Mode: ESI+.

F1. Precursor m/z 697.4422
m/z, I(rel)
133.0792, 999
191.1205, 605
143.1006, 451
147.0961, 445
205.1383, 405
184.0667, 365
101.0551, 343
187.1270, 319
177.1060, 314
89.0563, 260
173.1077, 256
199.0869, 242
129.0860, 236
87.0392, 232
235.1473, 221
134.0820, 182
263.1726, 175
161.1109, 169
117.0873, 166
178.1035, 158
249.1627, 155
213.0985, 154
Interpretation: Ion formula probably C36H66NaO11+. This ion alone may not settle the call. Much of the strong signal is not assigned to this ion. tR 7.3 min.

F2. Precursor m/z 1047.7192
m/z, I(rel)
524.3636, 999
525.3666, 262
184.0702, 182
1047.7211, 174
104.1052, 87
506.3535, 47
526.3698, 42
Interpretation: Ion formula C52H109N2O14P2+; adduct and structure open. Much of the strong signal is not assigned to this ion. tR 7.2 min.

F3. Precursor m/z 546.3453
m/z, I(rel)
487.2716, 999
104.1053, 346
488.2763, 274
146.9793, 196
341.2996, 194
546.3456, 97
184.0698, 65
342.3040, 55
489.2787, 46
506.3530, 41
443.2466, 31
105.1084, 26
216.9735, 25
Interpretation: A weak lead: LPC 18:0, C26H54NO7P, [M+Na]+. tR 7.2 min.

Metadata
Organism or sample type: Homo sapiens
Instrument: maXis
Study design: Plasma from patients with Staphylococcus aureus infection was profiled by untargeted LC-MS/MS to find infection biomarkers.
Material: plasma
Dataset: S aureus infection biomarkers
MassIVE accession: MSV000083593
